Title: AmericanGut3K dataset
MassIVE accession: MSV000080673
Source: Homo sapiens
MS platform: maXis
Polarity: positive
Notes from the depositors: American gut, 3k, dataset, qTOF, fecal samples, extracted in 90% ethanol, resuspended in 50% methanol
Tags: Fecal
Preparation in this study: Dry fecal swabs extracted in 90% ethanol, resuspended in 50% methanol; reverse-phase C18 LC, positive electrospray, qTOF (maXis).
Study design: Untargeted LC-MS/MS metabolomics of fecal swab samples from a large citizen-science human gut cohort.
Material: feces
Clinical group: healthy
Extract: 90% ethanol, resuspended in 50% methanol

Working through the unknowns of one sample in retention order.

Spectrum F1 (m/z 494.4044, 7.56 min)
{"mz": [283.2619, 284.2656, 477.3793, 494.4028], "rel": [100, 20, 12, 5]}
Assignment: Ion formula C26H56NO7+; adduct and structure open. Some main peaks are unassigned, so the spectrum may be mixed.

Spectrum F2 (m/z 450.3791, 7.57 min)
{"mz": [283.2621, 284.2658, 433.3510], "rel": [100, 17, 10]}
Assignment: Ion formula C24H52NO6+; adduct and structure open. Some main peaks are unassigned, so the spectrum may be mixed.

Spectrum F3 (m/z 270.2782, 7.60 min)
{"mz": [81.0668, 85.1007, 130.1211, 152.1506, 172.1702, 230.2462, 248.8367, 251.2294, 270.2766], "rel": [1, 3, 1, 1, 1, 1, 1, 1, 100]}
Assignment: Tentative composition C17H36NO+.

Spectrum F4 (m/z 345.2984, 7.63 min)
{"mz": [81.0683, 89.0590, 95.0822, 109.0984, 239.2361, 283.2611, 284.2658, 285.2708], "rel": [5, 3, 8, 4, 10, 100, 17, 4], "label": ["", "", "", "", "C16H31O+ (C4H10O3 lost)", "C18H35O2+ (C2H6O2 lost)", "", ""]}
Assignment: [M+H]+ of C20H40O4; a weak lead is 2-(2-hydroxyethoxy)ethyl hexadecanoate, CCCCCCCCCCCCCCCC(=O)OCCOCCO or something close to it. Likely class: Fatty Acyls. This scan alone may not settle the call.
Structure candidates for C20H40O4 [M+H]+, most likely first: 2-(2-hydroxyethoxy)ethyl hexadecanoate, CCCCCCCCCCCCCCCC(=O)OCCOCCO (0.61); not listed (0.39)

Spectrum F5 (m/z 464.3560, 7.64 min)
{"mz": [81.0668, 131.0727, 255.2306, 256.2333, 405.3014, 406.2900, 447.3365, 464.3621], "rel": [4, 5, 100, 21, 6, 4, 5, 10], "label": ["", "", "C16H31O2+", "", "", "", "", "C24H50NO7+ precursor"]}
Assignment: Tentative composition C24H50NO7+. This scan alone may not settle the call.
Structure candidates for C24H46O7 [M+NH4]+, most likely first: CCCCCCC(O)CCCCCCCCCCC(=O)OC(CO)C1OCC(O)C1O (0.09); CCCCCCCCCCCCCCCC(=O)OCCOCC(O)C1OCC(O)C1O (0.07); not listed (0.84)

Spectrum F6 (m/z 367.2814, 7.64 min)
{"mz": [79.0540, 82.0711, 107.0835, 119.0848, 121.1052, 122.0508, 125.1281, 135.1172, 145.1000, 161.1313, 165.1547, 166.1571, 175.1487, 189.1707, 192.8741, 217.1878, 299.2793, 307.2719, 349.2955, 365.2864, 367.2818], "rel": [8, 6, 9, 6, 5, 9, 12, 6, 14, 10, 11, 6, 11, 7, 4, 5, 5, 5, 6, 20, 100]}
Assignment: Tentative composition C20H40NaO4+. This scan alone may not settle the call.

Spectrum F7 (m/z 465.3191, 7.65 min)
{"mz": [255.2317, 256.2361, 345.2704, 405.2985, 447.3312, 465.3163], "rel": [100, 16, 5, 5, 4, 34], "label": ["C16H31O2+", "", "", "C25H41O4+ (C2H4O2 lost)", "", "C27H45O6+ precursor"]}
Assignment: Tentative composition C27H45O6+. This scan alone may not settle the call.

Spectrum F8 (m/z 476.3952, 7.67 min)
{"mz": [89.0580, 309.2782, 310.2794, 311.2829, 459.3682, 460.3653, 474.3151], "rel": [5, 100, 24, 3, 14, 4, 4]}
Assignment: Ion formula C26H54NO6+; adduct and structure open. Some main peaks are unassigned, so the spectrum may be mixed.

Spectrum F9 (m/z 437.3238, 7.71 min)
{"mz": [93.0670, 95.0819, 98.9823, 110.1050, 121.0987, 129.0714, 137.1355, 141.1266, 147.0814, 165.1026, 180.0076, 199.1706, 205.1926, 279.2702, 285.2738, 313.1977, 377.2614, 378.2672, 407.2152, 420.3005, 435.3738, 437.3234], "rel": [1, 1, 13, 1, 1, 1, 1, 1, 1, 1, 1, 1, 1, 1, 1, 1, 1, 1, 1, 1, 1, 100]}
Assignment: Tentative composition C24H46NaO5+. This ion alone may not settle the call.

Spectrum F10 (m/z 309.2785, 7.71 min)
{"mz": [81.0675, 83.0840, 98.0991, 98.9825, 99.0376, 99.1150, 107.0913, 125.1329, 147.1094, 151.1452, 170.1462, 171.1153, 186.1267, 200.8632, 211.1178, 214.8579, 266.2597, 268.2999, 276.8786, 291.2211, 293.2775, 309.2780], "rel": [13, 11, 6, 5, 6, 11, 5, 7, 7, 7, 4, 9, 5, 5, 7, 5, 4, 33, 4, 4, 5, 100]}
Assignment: C20H37O2+; most likely C20H36O2 as [M+H]+. No structure assigned.

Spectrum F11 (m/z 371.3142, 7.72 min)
{"mz": [95.0854, 109.0979, 111.1114, 135.1165, 143.1096, 179.1776, 235.1972, 247.2387, 265.2546, 266.2544, 288.2776, 309.2770, 310.2814, 355.0769, 369.3499], "rel": [7, 3, 4, 4, 4, 3, 4, 11, 14, 6, 4, 100, 24, 7, 5], "label": ["C7H11+", "", "", "", "", "", "", "", "", "", "", "C20H37O2+ (C2H6O2 lost)", "", "", ""]}
Assignment: Tentative composition C22H43O4+.

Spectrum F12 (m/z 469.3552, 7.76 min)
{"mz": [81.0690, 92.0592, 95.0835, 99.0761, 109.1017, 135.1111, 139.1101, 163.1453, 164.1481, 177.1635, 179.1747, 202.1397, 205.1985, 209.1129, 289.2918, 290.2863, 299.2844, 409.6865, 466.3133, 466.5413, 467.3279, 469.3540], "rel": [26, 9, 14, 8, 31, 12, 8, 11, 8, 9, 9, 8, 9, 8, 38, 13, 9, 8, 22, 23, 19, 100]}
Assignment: Tentative composition C27H49O6+. This scan alone may not settle the call.

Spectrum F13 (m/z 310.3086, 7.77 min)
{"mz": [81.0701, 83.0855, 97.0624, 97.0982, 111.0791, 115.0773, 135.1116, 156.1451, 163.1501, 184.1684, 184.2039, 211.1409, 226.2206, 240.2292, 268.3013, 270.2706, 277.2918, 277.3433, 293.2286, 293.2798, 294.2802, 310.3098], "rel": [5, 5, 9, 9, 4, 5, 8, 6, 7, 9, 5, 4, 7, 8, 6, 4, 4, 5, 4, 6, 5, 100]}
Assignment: Ion formula C20H40NO+; adduct and structure open. This scan alone may not settle the call.

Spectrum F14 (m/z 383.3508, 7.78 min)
{"mz": [83.0834, 95.0845, 109.1001, 110.1031, 123.1162, 127.1101, 153.1653, 239.2310, 263.2743, 338.3330, 381.2522, 381.2959], "rel": [5, 5, 100, 5, 7, 11, 4, 5, 8, 6, 12, 6], "label": ["", "C7H11+", "C8H13+", "", "C9H15+", "", "", "", "C19H35+ (C5H12O3 lost)", "", "", ""]}
Assignment: C24H47O3+; most likely C24H46O3 as [M+H]+. No structure assigned.

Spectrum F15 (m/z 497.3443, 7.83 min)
{"mz": [87.0429, 89.0586, 95.0864, 107.0670, 109.1002, 131.0854, 133.0832, 135.1153, 155.0376, 155.1005, 171.1373, 175.0948, 177.1109, 227.1996, 309.1903, 311.2927, 312.3000, 494.3233, 494.5548, 494.8157, 495.3245, 497.3435], "rel": [5, 18, 3, 4, 3, 3, 18, 4, 3, 4, 14, 5, 11, 4, 3, 69, 16, 4, 3, 8, 6, 100], "label": ["C4H7O2+", "", "", "", "C8H13+", "", "", "", "", "", "C10H19O2+", "", "", "C14H27O2+", "C14H29O7+ (C12H21Na lost)", "C20H39O2+ (C6H11NaO5 lost)", "", "", "", "", "", "C26H50NaO7+ precursor"]}
Assignment: Tentative composition C26H50NaO7+.

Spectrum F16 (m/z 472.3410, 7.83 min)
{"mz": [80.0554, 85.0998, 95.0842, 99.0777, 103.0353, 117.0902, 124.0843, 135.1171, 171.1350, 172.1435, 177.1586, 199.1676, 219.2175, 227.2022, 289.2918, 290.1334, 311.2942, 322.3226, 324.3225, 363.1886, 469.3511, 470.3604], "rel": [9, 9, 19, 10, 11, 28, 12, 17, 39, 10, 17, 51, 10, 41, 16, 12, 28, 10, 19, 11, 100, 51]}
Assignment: Tentative composition C29H46NO4+. The call may need more than this one scan.

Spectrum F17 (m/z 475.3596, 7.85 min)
{"mz": [81.0704, 89.0581, 95.0846, 107.0701, 109.1006, 115.1110, 117.0890, 123.1172, 124.0786, 133.0861, 171.1380, 177.1118, 199.1264, 199.1687, 200.1752, 227.1996, 228.2057, 276.2277, 311.2941, 312.2919, 313.3079, 472.3561], "rel": [6, 17, 8, 8, 8, 7, 18, 9, 16, 9, 65, 10, 10, 40, 11, 25, 5, 6, 100, 13, 9, 5], "label": ["C6H9+", "", "C7H11+", "C4H11O3+", "C8H13+", "C7H15O+", "", "C9H15+", "", "", "C10H19O2+", "", "", "C12H23O2+", "", "C14H27O2+", "", "", "C20H39O2+ (C6H12O5 lost)", "", "C20H41O2+ (C6H10O5 lost)", ""]}
Assignment: Tentative composition C26H51O7+. This scan alone may not settle the call.

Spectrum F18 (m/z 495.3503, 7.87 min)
{"mz": [89.0583, 131.0734, 133.0850, 134.0897, 177.1106, 221.1423, 311.2933, 312.2980, 313.2992], "rel": [21, 3, 42, 3, 18, 5, 100, 32, 3], "label": ["", "", "", "", "", "", "C20H39O2+ (C12H8O2 lost)", "", ""]}
Assignment: Tentative composition C32H47O4+. This scan alone may not settle the call.

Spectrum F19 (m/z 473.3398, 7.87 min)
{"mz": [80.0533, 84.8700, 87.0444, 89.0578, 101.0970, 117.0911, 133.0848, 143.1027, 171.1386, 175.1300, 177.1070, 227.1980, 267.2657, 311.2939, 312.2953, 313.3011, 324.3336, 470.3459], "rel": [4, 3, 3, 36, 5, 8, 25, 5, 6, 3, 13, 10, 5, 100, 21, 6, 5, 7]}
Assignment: Fragments with one fitting formula: 171.1386 C10H19O2+, 117.0911 C6H13O2+. Formula: undetermined. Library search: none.

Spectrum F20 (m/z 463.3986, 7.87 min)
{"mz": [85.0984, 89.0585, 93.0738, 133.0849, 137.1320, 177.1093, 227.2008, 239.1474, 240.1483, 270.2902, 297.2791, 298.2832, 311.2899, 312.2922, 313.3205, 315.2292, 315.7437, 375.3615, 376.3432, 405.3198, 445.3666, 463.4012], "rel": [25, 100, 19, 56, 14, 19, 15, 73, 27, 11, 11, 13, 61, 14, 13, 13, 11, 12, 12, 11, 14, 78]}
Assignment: C26H55O6+; most likely C26H54O6 as [M+H]+. No structure assigned.

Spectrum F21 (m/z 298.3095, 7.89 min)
{"mz": [256.2631, 257.2675, 298.3100], "rel": [100, 21, 69], "label": ["C16H34NO+ (C3H6 lost)", "", "C19H40NO+ precursor"]}
Assignment: C19H40NO+; most likely C19H39NO as [M+H]+. No structure assigned.

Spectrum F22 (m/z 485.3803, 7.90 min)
{"mz": [81.0286, 89.0573, 95.0839, 109.0992, 111.1151, 115.1078, 117.0880, 133.0848, 137.1325, 144.0749, 166.0750, 173.1541, 177.1116, 188.0991, 214.1533, 267.2696, 311.2938, 312.2957, 313.2968, 465.3926, 483.3402, 485.3814], "rel": [1, 1, 1, 1, 1, 1, 1, 1, 1, 1, 1, 2, 1, 1, 1, 1, 15, 2, 1, 1, 1, 100], "label": ["", "", "", "", "", "", "", "", "", "", "", "C10H21O2+", "", "", "", "", "C20H39O2+ (C8H14O4 lost)", "", "", "", "", "C28H53O6+ precursor"]}
Assignment: Tentative composition C28H53O6+. This scan alone may not settle the call.
Structure candidates for C28H52O6 [M+H]+, most likely first: C=C(C)C(=O)OCCOCCOCCOC(=O)CCCCCCCCCCCCCCCCC (0.17); not listed (0.83)
